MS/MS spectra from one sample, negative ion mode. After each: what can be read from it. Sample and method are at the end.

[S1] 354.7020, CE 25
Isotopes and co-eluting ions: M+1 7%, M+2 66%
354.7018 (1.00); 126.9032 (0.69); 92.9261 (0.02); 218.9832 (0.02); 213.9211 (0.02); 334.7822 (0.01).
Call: Likely inorganic or metal-containing ion. This scan alone may not settle the call. Confidence 0.78. RT 17.4 min.

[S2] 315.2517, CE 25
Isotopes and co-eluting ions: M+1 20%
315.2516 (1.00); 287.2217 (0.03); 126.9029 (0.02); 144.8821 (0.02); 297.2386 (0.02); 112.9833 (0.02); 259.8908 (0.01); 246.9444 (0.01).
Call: Ion formula probably C18H35O4-. RT 17.4 min.

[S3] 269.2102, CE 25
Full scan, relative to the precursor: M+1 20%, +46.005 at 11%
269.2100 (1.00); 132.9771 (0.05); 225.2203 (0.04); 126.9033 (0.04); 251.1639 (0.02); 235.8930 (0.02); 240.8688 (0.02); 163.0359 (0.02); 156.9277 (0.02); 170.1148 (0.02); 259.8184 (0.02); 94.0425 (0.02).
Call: Ion formula probably C16H29O3-. This scan alone may not settle the call. RT 17.4 min.

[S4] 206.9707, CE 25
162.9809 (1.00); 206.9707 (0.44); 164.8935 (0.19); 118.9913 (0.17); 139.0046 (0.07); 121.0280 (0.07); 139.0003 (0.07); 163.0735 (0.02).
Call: Likely inorganic or metal-containing ion. Confidence 0.80. RT 17.4 min.

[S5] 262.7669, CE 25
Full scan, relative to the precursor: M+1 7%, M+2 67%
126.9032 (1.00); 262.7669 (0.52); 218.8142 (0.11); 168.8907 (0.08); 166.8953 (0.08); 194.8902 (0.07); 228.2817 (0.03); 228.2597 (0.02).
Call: Likely inorganic or metal-containing ion. Confidence 0.80. RT 17.4 min.

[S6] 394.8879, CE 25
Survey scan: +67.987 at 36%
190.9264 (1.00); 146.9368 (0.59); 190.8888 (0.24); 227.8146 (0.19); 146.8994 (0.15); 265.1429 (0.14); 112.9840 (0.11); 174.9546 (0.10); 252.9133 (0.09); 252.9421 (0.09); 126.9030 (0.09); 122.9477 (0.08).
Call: Likely inorganic or metal-containing ion. Confidence 0.80. RT 17.4 min.

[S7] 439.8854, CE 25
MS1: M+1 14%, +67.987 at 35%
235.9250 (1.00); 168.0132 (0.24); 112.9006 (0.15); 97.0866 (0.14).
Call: Likely inorganic or metal-containing ion. Confidence 0.65. RT 17.4 min.

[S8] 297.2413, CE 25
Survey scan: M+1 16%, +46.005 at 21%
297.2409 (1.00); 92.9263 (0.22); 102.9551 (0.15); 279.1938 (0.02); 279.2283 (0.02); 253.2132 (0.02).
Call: Ion formula probably C18H33O3-. This scan alone may not settle the call. RT 17.4 min.

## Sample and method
Sample origin: Mus musculus
Instrument: Thermo Q Exactive Plus Orbitrap
Sample: method: negative mode, reversed phase C18; material: liver; treatment: high-fat diet; genotype: wild type; time: 16 weeks; chromatography: Reversed phase; ACQUITY UPLC CSH C18 (100 x 2.1mm,1.7um)
Study: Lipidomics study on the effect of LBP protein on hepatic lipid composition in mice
